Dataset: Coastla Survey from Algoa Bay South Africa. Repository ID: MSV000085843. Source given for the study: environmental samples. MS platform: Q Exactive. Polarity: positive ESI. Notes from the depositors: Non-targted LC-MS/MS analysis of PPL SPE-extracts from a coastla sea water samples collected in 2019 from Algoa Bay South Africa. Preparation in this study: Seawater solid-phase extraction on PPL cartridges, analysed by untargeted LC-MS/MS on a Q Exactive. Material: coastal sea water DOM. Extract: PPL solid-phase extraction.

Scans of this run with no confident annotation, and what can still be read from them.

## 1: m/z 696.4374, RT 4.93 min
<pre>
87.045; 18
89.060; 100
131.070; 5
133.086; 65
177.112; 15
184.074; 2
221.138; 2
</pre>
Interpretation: Main product ions: 133.086 C6H13O3+, 89.060 C4H9O2+, 87.045 C4H7O2+. Likely HO-PEG15-OH, OCCOCCOCCOCCOCCOCCOCCOCCOCCOCCOCCOCCOCCOCCOCCO (C30H62O16, [M+NH4]+). Class: Organooxygen compounds.
Chance of each structure for C30H62O16 [M+NH4]+: HO-PEG15-OH, OCCOCCOCCOCCOCCOCCOCCOCCOCCOCCOCCOCCOCCOCCOCCO 0.89 | not listed 0.11

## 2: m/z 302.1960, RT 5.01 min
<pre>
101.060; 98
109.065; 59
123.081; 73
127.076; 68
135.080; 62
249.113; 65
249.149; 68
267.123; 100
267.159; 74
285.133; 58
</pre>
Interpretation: Peaks explained: 267.159 C15H23O4+, 127.076 C7H11O2+, 101.060 C5H9O2+. Ion C15H28NO5+, likely [M+NH4]+ of C15H24O5; structure open.

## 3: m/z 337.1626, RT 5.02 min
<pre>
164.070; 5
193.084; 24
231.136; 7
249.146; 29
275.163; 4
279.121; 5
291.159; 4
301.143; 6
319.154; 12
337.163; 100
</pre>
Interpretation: Ion C16H26NaO6+, likely [M+Na]+ of C16H26O6; structure open. Another ion of the same compound would help confirm this.

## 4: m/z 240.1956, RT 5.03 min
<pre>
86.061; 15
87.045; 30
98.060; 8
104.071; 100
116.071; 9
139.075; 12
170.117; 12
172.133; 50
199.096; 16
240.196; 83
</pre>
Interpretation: Fragment formulas: 172.133 C9H18NO2+, 170.117 C9H16NO2+, 139.075 C8H11O2+, 104.071 C4H10NO2+, 87.045 C4H7O2+, 86.061 C4H8NO+. Ion C14H26NO2+, likely [M+H]+ of C14H25NO2; structure open.
Chance of each structure for C14H25NO2 [M+H]+: CC(C)=CCN(CC=C(C)C)CCCC(=O)O (in silico) 0.11 | not listed 0.89

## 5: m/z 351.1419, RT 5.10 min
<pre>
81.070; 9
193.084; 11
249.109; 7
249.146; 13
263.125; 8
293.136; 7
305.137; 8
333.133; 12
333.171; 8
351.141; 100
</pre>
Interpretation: Tentative composition C16H24NaO7+. Another ion of the same compound would help confirm this.

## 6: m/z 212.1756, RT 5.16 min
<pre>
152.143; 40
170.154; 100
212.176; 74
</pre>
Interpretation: Main product ions: 170.154 C10H20NO+, 152.143 C10H18N+. Ion C11H22N3O+, likely [M+H]+ of C11H21N3O; structure open.

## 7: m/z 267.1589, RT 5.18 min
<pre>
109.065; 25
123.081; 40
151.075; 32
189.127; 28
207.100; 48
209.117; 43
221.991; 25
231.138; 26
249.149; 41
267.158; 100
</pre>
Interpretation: Mass differences fit H2O to 249.149, 2 H2O to 231.138. Fragments with one fitting formula: 109.065 C7H9O+.

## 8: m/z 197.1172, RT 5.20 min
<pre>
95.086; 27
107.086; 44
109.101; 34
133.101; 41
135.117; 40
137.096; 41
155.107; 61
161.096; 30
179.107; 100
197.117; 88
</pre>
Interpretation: Peaks explained: 179.107 C11H15O2+, 155.107 C9H15O2+, 133.101 C10H13+, 107.086 C8H11+. [M+H]+ of C11H16O3; best candidate, uncertain: Loliolide, CC1(C)CC(O)CC2(C)OC(=O)C=C12.
Chance of each structure for C11H16O3 [M+H]+: Loliolide, CC1(C)CC(O)CC2(C)OC(=O)C=C12 0.54 | 2-acetyl-4,4,6-trimethylcyclohexane-1,3-dione, CC(=O)C1C(=O)C(C)CC(C)(C)C1=O 0.03 | not listed 0.43

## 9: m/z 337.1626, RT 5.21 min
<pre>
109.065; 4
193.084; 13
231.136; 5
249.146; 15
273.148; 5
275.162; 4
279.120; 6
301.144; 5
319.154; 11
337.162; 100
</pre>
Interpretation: Tentative composition C16H26NaO6+. The call may need more than this one scan.

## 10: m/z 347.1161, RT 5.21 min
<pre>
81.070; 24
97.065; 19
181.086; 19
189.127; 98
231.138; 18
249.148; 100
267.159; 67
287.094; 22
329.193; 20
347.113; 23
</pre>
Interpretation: Candidate ion formulas, none certain: C15H23O7S+ (score 0.08, explains 74%). Mass differences fit SO3 to 267.159. Fragments with one fitting formula: 97.065 C6H9O+, 81.070 C6H9+.

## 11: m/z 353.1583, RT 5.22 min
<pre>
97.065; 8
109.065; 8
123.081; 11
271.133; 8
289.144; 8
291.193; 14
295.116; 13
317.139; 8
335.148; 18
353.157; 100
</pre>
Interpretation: Mass differences fit H2O to 335.148, 2 H2O to 317.139, CH2O2 + H2O to 289.144. Fragments with one fitting formula: 109.065 C7H9O+, 97.065 C6H9O+.

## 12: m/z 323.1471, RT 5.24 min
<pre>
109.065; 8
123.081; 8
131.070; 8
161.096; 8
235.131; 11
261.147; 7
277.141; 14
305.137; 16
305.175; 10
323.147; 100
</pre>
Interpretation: Tentative composition C15H24NaO6+. Another ion of the same compound would help confirm this.

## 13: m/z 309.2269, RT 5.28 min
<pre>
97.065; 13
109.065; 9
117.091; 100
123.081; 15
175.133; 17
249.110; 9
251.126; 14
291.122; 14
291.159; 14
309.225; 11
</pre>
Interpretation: Main product ions: 175.133 C9H19O3+, 117.091 C6H13O2+, 97.065 C6H9O+. Ion C15H33O6+, likely [M+H]+ of C15H32O6; structure open.
Chance of each structure for C15H32O6 [M+H]+: PPG (5), CC(O)COC(C)COC(C)COC(C)COC(C)CO 0.21 | CC(O)COC(C)COCC(C)OCC(C)OCC(C)O 0.06 | 2-[2-(2-hydroxypropoxy)propoxy]-7-methyloctane-1,5,7-triol, CC(O)COC(C)COC(CO)CCC(O)CC(C)(C)O 0.04 | not listed 0.69

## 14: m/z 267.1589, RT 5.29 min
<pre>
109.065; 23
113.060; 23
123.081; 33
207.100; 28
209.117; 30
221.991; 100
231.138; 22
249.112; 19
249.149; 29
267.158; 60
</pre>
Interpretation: Mass differences fit H2O to 249.149, 2 H2O to 231.138. Fragments with one fitting formula: 113.060 C6H9O2+, 109.065 C7H9O+.

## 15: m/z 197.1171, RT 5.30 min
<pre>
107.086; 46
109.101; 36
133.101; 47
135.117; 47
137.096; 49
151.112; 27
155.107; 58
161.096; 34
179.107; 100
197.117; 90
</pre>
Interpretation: Main product ions: 179.107 C11H15O2+, 155.107 C9H15O2+, 137.096 C9H13O+. [M+H]+ of C11H16O3; best candidate, uncertain: Loliolide, CC1(C)CC(O)CC2(C)OC(=O)C=C12. Class: Benzofurans.
Chance of each structure for C11H16O3 [M+H]+: Loliolide, CC1(C)CC(O)CC2(C)OC(=O)C=C12 0.67 | not listed 0.33

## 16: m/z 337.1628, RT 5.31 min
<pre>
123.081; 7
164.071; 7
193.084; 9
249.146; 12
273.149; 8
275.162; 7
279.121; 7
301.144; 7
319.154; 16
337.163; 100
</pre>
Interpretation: Mass differences fit H2O to 319.154, 2 H2O to 301.144, CH2O2 + H2O to 273.149.

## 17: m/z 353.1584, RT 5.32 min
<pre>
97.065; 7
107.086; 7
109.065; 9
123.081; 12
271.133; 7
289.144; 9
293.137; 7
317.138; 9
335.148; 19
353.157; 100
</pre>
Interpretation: Mass differences fit H2O to 335.148, 2 H2O to 317.138, CH2O2 + H2O to 289.144. Fragments with one fitting formula: 109.065 C7H9O+, 107.086 C8H11+, 97.065 C6H9O+.

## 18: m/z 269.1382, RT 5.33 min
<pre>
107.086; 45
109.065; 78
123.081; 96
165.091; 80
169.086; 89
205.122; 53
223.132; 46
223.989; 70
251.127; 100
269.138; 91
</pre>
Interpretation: Fragments: 169.086 C9H13O3+, 165.091 C10H13O2+, 109.065 C7H9O+. The ion is C14H21O5+.

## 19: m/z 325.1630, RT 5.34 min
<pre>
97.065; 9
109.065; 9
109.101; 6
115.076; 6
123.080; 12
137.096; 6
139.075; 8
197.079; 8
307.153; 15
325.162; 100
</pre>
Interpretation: Candidate ion formulas, none certain: C11H26N4O5P+ (score 0.82, explains 86%). If right, neutral C11H25N4O5P, [M+H]+. Assuming C11H26N4O5P+: fragments: 307.153 C11H24N4O4P+, 115.076 C6H11O2+, 109.065 C7H9O+, 97.065 C6H9O+. Mass differences fit H2O to 307.153.

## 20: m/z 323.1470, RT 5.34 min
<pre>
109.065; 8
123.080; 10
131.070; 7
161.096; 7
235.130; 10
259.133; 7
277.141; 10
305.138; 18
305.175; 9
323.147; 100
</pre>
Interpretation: Mass differences fit H2O to 305.138, CH2O2 to 277.141, CH2O2 + H2O to 259.133, C6H10O5 to 161.096. Fragments with one fitting formula: 131.070 C6H11O3+, 109.065 C7H9O+.

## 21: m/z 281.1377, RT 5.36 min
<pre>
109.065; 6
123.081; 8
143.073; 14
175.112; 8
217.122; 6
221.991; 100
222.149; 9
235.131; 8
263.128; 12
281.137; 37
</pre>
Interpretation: Fragment formulas: 263.128 C15H19O4+, 175.112 C12H15O+, 109.065 C7H9O+. Ion C15H21O5+, likely [M+H]+ of C15H20O5; structure open. Much of the strong signal is not assigned to this ion.

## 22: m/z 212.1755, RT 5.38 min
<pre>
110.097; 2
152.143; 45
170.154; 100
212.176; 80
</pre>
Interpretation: Peaks explained: 170.154 C10H20NO+, 152.143 C10H18N+. Ion C11H22N3O+, likely [M+H]+ of C11H21N3O; structure open.

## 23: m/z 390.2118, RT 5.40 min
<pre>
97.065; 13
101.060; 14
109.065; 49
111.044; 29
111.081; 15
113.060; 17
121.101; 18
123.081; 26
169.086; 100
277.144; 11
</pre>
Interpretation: Fragments: 169.086 C9H13O3+, 113.060 C6H9O2+, 111.081 C7H11O+, 111.044 C6H7O2+, 109.065 C7H9O+, 101.060 C5H9O2+. Ion C18H32NO8+, likely [M+NH4]+ of C18H28O8; structure open.

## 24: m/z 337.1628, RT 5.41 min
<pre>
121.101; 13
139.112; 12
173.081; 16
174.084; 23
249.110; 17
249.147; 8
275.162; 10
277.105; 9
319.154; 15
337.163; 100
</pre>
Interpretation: Mass differences fit H2O to 319.154. Fragments with one fitting formula: 173.081 C8H13O4+, 139.112 C9H15O+.

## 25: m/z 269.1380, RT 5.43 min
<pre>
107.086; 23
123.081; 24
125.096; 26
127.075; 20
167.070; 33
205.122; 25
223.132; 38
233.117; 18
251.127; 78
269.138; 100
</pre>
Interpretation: Main product ions: 251.127 C14H19O4+, 223.132 C13H19O3+. Ion C14H21O5+, likely [M+H]+ of C14H20O5; structure open.

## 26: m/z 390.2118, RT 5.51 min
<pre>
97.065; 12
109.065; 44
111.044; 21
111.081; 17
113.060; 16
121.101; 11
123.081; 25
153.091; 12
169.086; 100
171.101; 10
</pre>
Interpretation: Main product ions: 169.086 C9H13O3+, 111.044 C6H7O2+, 109.065 C7H9O+. Ion C18H32NO8+, likely [M+NH4]+ of C18H28O8; structure open.

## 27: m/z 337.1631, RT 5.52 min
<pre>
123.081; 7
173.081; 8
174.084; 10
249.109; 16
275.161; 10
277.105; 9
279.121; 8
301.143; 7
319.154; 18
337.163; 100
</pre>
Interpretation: Mass differences fit H2O to 319.154, 2 H2O to 301.143. Fragments with one fitting formula: 173.081 C8H13O4+.

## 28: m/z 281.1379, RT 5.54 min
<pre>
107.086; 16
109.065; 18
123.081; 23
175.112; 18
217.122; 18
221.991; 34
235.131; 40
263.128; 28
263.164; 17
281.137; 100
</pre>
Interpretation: Mass differences fit H2O to 263.128, CH2O2 + H2O to 217.122. Fragments with one fitting formula: 109.065 C7H9O+, 107.086 C8H11+.

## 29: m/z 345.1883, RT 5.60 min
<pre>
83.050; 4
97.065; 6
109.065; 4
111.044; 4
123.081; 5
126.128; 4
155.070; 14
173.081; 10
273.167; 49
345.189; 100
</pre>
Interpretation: Ion C15H30NaO7+, likely [M+Na]+ of C15H30O7; structure open. A better scan would help confirm this.
Chance of each structure for C15H30O7 [M+Na]+: CCCCOCCOCCOCCOCCOCCC(=O)O 0.08 | CC(O)COC(C)COC(C)COC(C)COCCC(=O)O 0.08 | CC(O)COC(C)COC(C)COC(C)COC(C)C(=O)O (in silico) 0.05 | not listed 0.79

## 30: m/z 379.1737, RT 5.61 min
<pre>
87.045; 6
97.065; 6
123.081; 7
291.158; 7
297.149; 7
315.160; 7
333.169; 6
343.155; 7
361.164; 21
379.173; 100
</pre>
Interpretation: Ion C18H28NaO7+, likely [M+Na]+ of C18H28O7; structure open. Another ion of the same compound would help confirm this.

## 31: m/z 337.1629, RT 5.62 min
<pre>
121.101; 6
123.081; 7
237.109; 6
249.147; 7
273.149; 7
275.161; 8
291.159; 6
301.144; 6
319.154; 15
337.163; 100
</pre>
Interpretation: Mass differences fit H2O to 319.154, 2 H2O to 301.144, CH2O2 to 291.159.

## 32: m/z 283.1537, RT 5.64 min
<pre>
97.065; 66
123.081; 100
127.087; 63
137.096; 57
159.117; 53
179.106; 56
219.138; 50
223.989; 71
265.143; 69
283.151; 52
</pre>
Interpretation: Mass differences fit H2O to 265.143, CH2O2 + H2O to 219.138, C6H10O4 to 137.096. Fragments with one fitting formula: 159.117 C12H15+, 137.096 C9H13O+, 127.087 C6H11N2O+, 97.065 C6H9O+.

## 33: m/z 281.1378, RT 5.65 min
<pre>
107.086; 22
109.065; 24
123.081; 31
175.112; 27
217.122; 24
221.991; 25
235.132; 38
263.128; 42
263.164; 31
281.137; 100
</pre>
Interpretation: Mass differences fit H2O to 263.128, CH2O2 + H2O to 217.122. Fragments with one fitting formula: 109.065 C7H9O+, 107.086 C8H11+.

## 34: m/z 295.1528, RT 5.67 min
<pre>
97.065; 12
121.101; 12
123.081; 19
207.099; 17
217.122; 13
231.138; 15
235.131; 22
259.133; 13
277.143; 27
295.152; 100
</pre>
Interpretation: Mass differences fit H2O to 277.143, 2 H2O to 259.133, CH2O2 + H2O to 231.138. Fragments with one fitting formula: 97.065 C6H9O+.
